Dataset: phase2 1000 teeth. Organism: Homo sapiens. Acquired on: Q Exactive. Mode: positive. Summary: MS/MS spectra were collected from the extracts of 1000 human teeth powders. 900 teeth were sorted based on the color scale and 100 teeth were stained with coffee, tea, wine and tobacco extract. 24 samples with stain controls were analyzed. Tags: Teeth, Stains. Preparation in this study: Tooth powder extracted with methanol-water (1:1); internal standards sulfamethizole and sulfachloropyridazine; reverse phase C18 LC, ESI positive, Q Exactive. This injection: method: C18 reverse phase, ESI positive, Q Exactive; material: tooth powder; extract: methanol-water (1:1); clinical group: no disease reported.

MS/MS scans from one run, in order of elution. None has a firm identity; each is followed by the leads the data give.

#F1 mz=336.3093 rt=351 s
80.948 4
85.101 20 C6H13+
89.060 100
95.085 5 C7H11+
97.101 5 C7H13+
107.070 8 C4H11O3+
133.086 31
151.096 80 C6H15O4+
319.282 24 C18H39O4+
ID: [M+NH4]+ of C18H38O4; probably Triethylene Glycol Monododecyl Ether, CCCCCCCCCCCCOCCOCCOCCO or a near isomer. (p = 0.72).
Candidates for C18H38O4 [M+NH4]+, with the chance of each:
  72% Triethylene Glycol Monododecyl Ether, CCCCCCCCCCCCOCCOCCOCCO
  6% 2-[2-[2-(10-methylundecoxy)ethoxy]ethoxy]ethanol, CC(C)CCCCCCCCCOCCOCCOCCO
  5% 2-[2-[2-(3-methylundecoxy)ethoxy]ethoxy]ethanol, CCCCCCCCC(C)CCOCCOCCOCCO
  4% 2-[2-[2-(9-methylundecoxy)ethoxy]ethoxy]ethanol, CCC(C)CCCCCCCCOCCOCCOCCO
  3% 2-[2-[2-(5-methylundecoxy)ethoxy]ethoxy]ethanol, CCCCCCC(C)CCCCOCCOCCOCCO
  10% other

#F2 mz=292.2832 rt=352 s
80.948 6
81.946 4
85.101 23 C6H13+
89.059 64
107.070 100 C4H11O3+
124.119 4
269.056 20
275.256 28 C16H35O3+
ID: [M+NH4]+ of C16H34O3; a weak lead is 2-(2-dodecoxyethoxy)ethanol, CCCCCCCCCCCCOCCOCCO or something close to it. (p = 0.53).
Candidates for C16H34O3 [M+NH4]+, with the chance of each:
  53% 2-(2-dodecoxyethoxy)ethanol, CCCCCCCCCCCCOCCOCCO
  4% 2-[2-(10-methylundecoxy)ethoxy]ethanol, CC(C)CCCCCCCCCOCCOCCO
  3% 2-[2-(9-methylundecoxy)ethoxy]ethanol, CCC(C)CCCCCCCCOCCOCCO
  40% other

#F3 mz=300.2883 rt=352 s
81.070 14 C6H9+
83.085 11 C6H11+
85.101 20 C6H13+
95.085 26 C7H11+
97.101 7 C7H13+
109.101 14 C8H13+
123.117 6 C9H15+
239.237 4 C16H31O+
282.278 28 C18H36NO+
283.262 96 C18H35O2+
300.288 100 C18H38NO2+ precursor
ID: [M+H]+ of C18H37NO2; probably Palmitoylethanolamide, CCCCCCCCCCCCCCCC(=O)NCCO or a near isomer. (p = 0.76).
Candidates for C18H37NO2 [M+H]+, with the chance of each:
  76% Palmitoylethanolamide, CCCCCCCCCCCCCCCC(=O)NCCO
  4% 2-aminoethyl hexadecanoate, CCCCCCCCCCCCCCCC(=O)OCCN
  20% other

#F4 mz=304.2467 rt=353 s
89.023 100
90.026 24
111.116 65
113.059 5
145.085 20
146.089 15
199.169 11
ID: Low-mass fragments fit 145.085 C7H13O3+, 111.116 C8H15+, 89.023 C3H5O3+. Ranked ion formulas (unconfirmed): C16H34NO4+ (score 0.44, explains 75%).

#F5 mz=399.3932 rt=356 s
81.070 21 C6H9+
83.085 20 C6H11+
95.085 41 C7H11+
97.101 16 C7H13+
109.101 31 C8H13+
121.101 19 C9H13+
123.116 15 C9H15+
133.101 7 C10H13+
135.116 15 C10H15+
149.132 7 C11H17+
161.132 9 C12H17+
301.287 43
319.299 78
336.325 100 C22H42NO+
ID: Tentative composition C24H51N2O2+. Another ion of the same compound would help confirm this. (p = 0.67)

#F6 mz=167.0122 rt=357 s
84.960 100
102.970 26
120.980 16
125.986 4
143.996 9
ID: Likely inorganic or metal-containing ion. (p = 0.80)

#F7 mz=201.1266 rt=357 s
80.948 7
101.964 7
114.091 7
123.080 20 C8H11O+
131.974 50
149.984 26
157.101 6 C12H13+
159.117 76 C12H15+
159.968 12
173.132 29 C13H17+
177.979 27
183.116 7 C14H15+
186.104 34 C13H14O+•
201.127 100 C14H17O+ precursor
ID: Ion formula C14H17O+; adduct and structure open. A better scan would help confirm this. (p = 0.97).
Candidates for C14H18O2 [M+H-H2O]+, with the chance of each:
  17% Pterosin B, Cc1cc2c(c(C)c1CCO)C(=O)C(C)C2
  6% Cc1cc2c(c(C)c1CO)C(=O)C(C)(C)C2 (in silico)
  77% other

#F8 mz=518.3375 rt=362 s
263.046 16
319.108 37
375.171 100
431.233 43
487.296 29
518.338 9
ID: Losses from the precursor: CH5N to 487.296. Ranked ion formulas (unconfirmed): C30H49NO4P+ (score 0.38, explains 100%).

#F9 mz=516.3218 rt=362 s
113.059 43 C6H9O2+
114.063 16
115.064 4
133.101 4 C10H13+
263.046 21
319.108 41 C19H15N2O3+
375.171 100
431.233 40 C27H31N2O3+
487.296 23 C31H39N2O3+
ID: Tentative composition C32H42N3O3+. A better scan would help confirm this. (p = 0.64)

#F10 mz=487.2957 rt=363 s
263.046 45 C13H12O4P+
319.108 56 C17H20O4P+
375.171 100 C21H28O4P+
431.233 18 C25H36O4P+
ID: [M+H]+ of C29H43O4P; best candidate, uncertain: CC(C)(C)c1cc2c(c(C(C)(C)C)c1)OP(=O)(O)Oc1c(cc(C(C)(C)C)cc1C(C)(C)C)C2. Class: Organic phosphoric acids and derivatives. (p = 0.54).
Candidates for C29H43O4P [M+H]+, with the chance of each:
  54% CC(C)(C)c1cc2c(c(C(C)(C)C)c1)OP(=O)(O)Oc1c(cc(C(C)(C)C)cc1C(C)(C)C)C2
  4% CC(C)(C)c1ccc2c(C(C)(C)C)c1Cc1c(C(C)(C)C)ccc(c1C(C)(C)C)OP(=O)(O)O2
  4% COP1(=O)Oc2c(cc(C(C)(C)C)cc2C(C)(C)C)-c2cc(C(C)(C)C)cc(C(C)(C)C)c2O1
  4% CC(C)(C)c1cc2c(c(C(C)(C)C)c1)Cc1c(cc(C(C)(C)C)cc1C(C)(C)C)OP(=O)(O)O2
  34% other

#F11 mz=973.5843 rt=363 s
263.046 23 C13H12O4P+
319.108 43 C17H20O4P+
375.171 100 C21H28O4P+
431.233 43 C25H36O4P+
487.296 18
ID: Tentative composition C58H87O8P2+. (p = 0.83).
Candidates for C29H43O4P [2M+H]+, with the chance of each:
  30% CC(C)(C)c1cc2c(c(C(C)(C)C)c1)OP(=O)(O)Oc1c(cc(C(C)(C)C)cc1C(C)(C)C)C2
  70% other

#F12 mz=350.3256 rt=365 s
89.060 71
107.070 5 C4H11O3+
133.086 12
151.096 100 C6H15O4+
ID: [M+NH4]+ of C19H40O4; a weak lead is 2-[2-(2-tridecoxyethoxy)ethoxy]ethanol, CCCCCCCCCCCCCOCCOCCOCCO or something close to it. (p = 0.50).
Candidates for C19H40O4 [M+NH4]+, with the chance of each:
  50% 2-[2-(2-tridecoxyethoxy)ethoxy]ethanol, CCCCCCCCCCCCCOCCOCCOCCO
  9% 2-[2-(2-tridecan-2-yloxyethoxy)ethoxy]ethanol, CCCCCCCCCCCC(C)OCCOCCOCCO
  41% other

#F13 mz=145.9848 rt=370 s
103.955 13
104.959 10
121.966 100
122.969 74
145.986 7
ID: Likely inorganic or metal-containing ion. (p = 0.80)

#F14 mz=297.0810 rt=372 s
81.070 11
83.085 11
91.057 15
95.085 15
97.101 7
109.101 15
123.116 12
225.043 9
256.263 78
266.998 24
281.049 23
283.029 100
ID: Likely metal adduct ion. A better scan would help confirm this. (p = 0.75)

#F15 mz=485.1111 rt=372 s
87.056 5
91.054 5 C7H7+
104.123 5
133.101 59 C10H13+
151.027 5
225.133 4
236.976 6
271.941 5
314.788 6
485.112 100 C23H21F3N2NaO3S+ precursor
ID: Tentative composition C23H21F3N2NaO3S+. Another ion of the same compound would help confirm this. (p = 0.89)

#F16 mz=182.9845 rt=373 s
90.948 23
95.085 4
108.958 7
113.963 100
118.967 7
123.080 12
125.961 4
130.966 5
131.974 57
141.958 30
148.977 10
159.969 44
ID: Likely inorganic or metal-containing ion. (p = 0.80)

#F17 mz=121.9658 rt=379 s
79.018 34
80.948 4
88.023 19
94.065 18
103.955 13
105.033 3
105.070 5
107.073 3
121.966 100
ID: Losses from the precursor: H2O to 103.955.

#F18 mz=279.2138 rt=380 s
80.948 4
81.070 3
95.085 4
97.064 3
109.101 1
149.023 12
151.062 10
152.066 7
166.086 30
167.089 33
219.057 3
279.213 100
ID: Ion formula C17H28NO2+; adduct and structure open. The selected precursor is its M+1 isotope peak.

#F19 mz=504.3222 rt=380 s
263.046 18 C13H12O4P+
319.108 40 C17H20O4P+
375.171 100 C21H28O4P+
431.233 48 C25H36O4P+
487.296 30 C29H44O4P+
ID: [M+NH4]+ of C29H43O4P; best candidate, uncertain: CC(C)(C)c1cc2c(c(C(C)(C)C)c1)OP(=O)(O)Oc1c(cc(C(C)(C)C)cc1C(C)(C)C)C2. (p = 0.63).
Candidates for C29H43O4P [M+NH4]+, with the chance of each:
  63% CC(C)(C)c1cc2c(c(C(C)(C)C)c1)OP(=O)(O)Oc1c(cc(C(C)(C)C)cc1C(C)(C)C)C2
  37% other

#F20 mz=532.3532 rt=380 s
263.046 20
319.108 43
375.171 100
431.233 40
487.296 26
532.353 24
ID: Losses from the precursor: C2H7N to 487.296. Ranked ion formulas (unconfirmed): C31H51NO4P+ (score 0.38, explains 100%).

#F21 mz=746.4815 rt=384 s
107.049 44 C7H7O+
149.059 43 C9H9O2+
163.111 74 C11H15O+
173.080 66 C8H13O4+
259.168 51 C17H23O2+
267.122 79 C14H19O5+
321.132 100 C17H21O6+
323.184 48 C18H27O5+
339.143 60 C17H23O7+
377.195 77 C21H29O6+
395.205 71 C21H31O7+
487.195 93
543.257 89
599.320 98
ID: C42H68NO10+; most likely C42H64O10 as [M+NH4]+. No structure assigned. (p = 0.88).
Candidates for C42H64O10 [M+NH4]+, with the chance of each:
  6% CC(C)(C)c1cc(CCC(=O)OCC(CO)(COC(=O)CCO)COC(=O)CCc2cc(C(C)(C)C)c(O)c(C(C)(C)C)c2)cc(C(C)(C)C)c1O (in silico)
  6% CC(C)(C)c1cc(CCC(=O)OCC(CO)(COCCC(=O)O)COC(=O)CCc2cc(C(C)(C)C)c(O)c(C(C)(C)C)c2)cc(C(C)(C)C)c1O (in silico)
  88% other

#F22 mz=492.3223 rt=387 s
251.046 48 C12H12O4P+
307.108 61 C16H20O4P+
363.171 100 C20H28O4P+
419.234 45 C24H36O4P+
475.296 15 C28H44O4P+
ID: [M+NH4]+ of C28H43O4P; best candidate, uncertain: bis(2,4-ditert-butylphenyl) hydrogen phosphate, CC(C)(C)c1ccc(OP(=O)(O)Oc2ccc(C(C)(C)C)cc2C(C)(C)C)c(C(C)(C)C)c1. Class: Organic phosphoric acids and derivatives. (p = 0.64).
Candidates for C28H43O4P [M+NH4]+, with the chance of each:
  64% bis(2,4-ditert-butylphenyl) hydrogen phosphate, CC(C)(C)c1ccc(OP(=O)(O)Oc2ccc(C(C)(C)C)cc2C(C)(C)C)c(C(C)(C)C)c1
  4% bis(2,6-ditert-butylphenyl) hydrogen phosphate, CC(C)(C)c1cccc(C(C)(C)C)c1OP(=O)(O)Oc1c(C(C)(C)C)cccc1C(C)(C)C
  3% bis(3,5-ditert-butylphenyl) hydrogen phosphate, CC(C)(C)c1cc(OP(=O)(O)Oc2cc(C(C)(C)C)cc(C(C)(C)C)c2)cc(C(C)(C)C)c1
  29% other

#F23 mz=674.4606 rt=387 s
83.049 10 C5H7O+
107.049 12 C7H7O+ hydroxybenzyl
149.059 10 C9H9O2+
161.080 5 C7H13O4+
163.111 25 C11H15O+
219.174 13 C15H23O+ (*Cc1cc(C(C)(C)C)c(O)c(C(C)(C)C)c1)
267.122 100 C14H19O5+
323.184 94 C18H27O5+
415.174 38
433.184 25 C23H29O8+
471.236 32
489.247 17 C27H37O8+
527.299 36
545.309 6 C31H45O8+
ID: Likely CC(C)(C)c1cc(CCC(=O)OCC(CO)(CO)COC(=O)CCc2cc(C(C)(C)C)c(O)c(C(C)(C)C)c2)cc(C(C)(C)C)c1O (C39H60O8, [M+NH4]+). Class: Benzene and substituted derivatives. (p = 0.77).
Candidates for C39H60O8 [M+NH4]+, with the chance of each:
  77% CC(C)(C)c1cc(CCC(=O)OCC(CO)(CO)COC(=O)CCc2cc(C(C)(C)C)c(O)c(C(C)(C)C)c2)cc(C(C)(C)C)c1O
  23% other

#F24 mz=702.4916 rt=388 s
83.049 6 C5H7O+
107.049 14 C7H7O+
163.112 17 C11H15O+
219.173 11 C15H23O+
259.168 14 C17H23O2+
267.122 100 C14H19O5+
323.184 89 C18H27O5+
415.174 37
433.186 34 C23H29O8+
471.237 41
489.247 32 C27H37O8+
527.298 46
545.311 13 C31H45O8+
702.490 29 C41H68NO8+ precursor
ID: [M+NH4]+ of C41H64O8; a weak lead is COCC(COC)(COC(=O)CCc1cc(C(C)(C)C)c(O)c(C(C)(C)C)c1)COC(=O)CCc1cc(C(C)(C)C)c(O)c(C(C)(C)C)c1 or something close to it. (p = 0.51)

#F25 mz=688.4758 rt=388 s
83.049 7 C5H7O+
107.049 10 C7H7O+
163.112 7 C11H15O+
219.174 7 C15H23O+
259.169 14 C17H23O2+
267.122 100 C14H19O5+
323.185 93 C18H27O5+
379.248 5 C22H35O5+
415.174 46
433.186 39 C23H29O8+
471.237 48
489.246 32 C27H37O8+
527.300 49
688.472 14 C40H66NO8+ precursor
ID: C40H66NO8+; most likely C40H62O8 as [M+NH4]+. No structure assigned. (p = 0.73)

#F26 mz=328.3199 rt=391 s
81.070 16 C6H9+
83.085 12 C6H11+
85.101 11 C6H13+
95.085 26 C7H11+
97.101 13 C7H13+
109.101 14 C8H13+
111.116 9 C8H15+
123.116 10 C9H15+
137.132 5 C10H17+
310.310 24 C20H40NO+
311.293 100 C20H39O2+
328.320 92 C20H42NO2+ precursor
ID: [M+H]+ of C20H41NO2; probably NAE 18:0, CCCCCCCCCCCCCCCCCC(=O)NCCO or a near isomer. (p = 0.82).
Candidates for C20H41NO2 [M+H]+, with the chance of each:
  82% NAE 18:0, CCCCCCCCCCCCCCCCCC(=O)NCCO
  18% other

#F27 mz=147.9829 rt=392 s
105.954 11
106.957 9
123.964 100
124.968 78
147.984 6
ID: Likely inorganic or metal-containing ion. (p = 0.80)

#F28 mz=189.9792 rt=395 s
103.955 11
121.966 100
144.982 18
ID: Likely inorganic or metal-containing ion. (p = 0.80)

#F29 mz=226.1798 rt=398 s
81.070 78 C6H9+
93.070 29 C7H9+
95.085 69 C7H11+
107.085 53 C8H11+
114.956 31
121.101 21 C9H13+
131.085 39 C10H11+
132.966 28
149.132 23 C11H17+
161.969 71
163.148 32 C12H19+
173.132 100 C13H17+
209.153 23 C13H21O2+
226.179 35 C13H24NO2+ precursor
ID: C13H24NO2+; most likely C13H23NO2 as [M+H]+. No structure assigned. (p = 0.74)
